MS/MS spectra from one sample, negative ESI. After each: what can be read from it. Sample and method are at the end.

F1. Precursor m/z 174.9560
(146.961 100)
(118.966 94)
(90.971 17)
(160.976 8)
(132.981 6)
Reads as calcium adduct ion (CaC3H3O6-). (p = 0.89). Retention time: 523 s. CE 35.

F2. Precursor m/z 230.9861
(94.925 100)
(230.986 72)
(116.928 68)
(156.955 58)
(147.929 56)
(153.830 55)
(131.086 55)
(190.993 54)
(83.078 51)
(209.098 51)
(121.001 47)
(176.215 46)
Likely inorganic or metal-containing ion. This scan alone may not settle the call. (p = 0.78). Retention time: 523 s. CE 35.

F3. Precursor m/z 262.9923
(242.986 100) [C6H2F6NaO2- (HF lost)]
(104.929 11)
(148.918 9)
(233.166 9)
(145.017 9)
(169.917 8)
(234.265 8)
Tentatively 3-3-FTCA, O=C(O)CCC(F)(F)C(F)(F)C(F)(F)F (C6H5F7O2, [M+Na-2H]-). This ion alone may not settle the call. (p = 0.55). Retention time: 524 s. CE 35.

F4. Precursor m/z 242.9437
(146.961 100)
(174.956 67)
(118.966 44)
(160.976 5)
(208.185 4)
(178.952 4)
Likely inorganic or metal-containing ion. This scan alone may not settle the call. (p = 0.78). Retention time: 527 s. CE 35.

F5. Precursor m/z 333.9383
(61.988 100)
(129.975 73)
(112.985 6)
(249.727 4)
Reads as salt cluster ion (C4H4NO11Na4-). (p = 0.94). Retention time: 527 s. CE 35.

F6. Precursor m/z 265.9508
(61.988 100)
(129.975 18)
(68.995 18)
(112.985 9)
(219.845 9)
Reads as salt cluster ion (C3H3NO9Na3-). (p = 0.97). Retention time: 527 s. CE 35.

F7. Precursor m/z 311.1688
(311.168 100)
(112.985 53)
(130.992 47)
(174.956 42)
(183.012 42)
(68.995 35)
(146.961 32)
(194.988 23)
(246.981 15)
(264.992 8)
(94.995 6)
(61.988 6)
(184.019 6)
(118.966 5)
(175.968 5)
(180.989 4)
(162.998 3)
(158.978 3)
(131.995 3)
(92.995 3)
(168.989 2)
Best ion formula, uncertain: C17H27O3S-. The call may need more than this one scan. Much of the strong signal is not assigned to this ion. The spectrum may be mixed. Retention time: 530 s. CE 35.

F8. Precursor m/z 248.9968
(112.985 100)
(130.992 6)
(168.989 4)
Likely inorganic or metal-containing ion. (p = 0.80) The spectrum may be mixed. Retention time: 531 s. CE 35.

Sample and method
Sample origin: Vibrio cholerae
Acquired on: Thermo Fusion Orbitrap
Sample metadata: strain: N16961 background; material: bacterial cells; method: rp neg; factor: mutanat; sample source: Bacterial origin
Dataset: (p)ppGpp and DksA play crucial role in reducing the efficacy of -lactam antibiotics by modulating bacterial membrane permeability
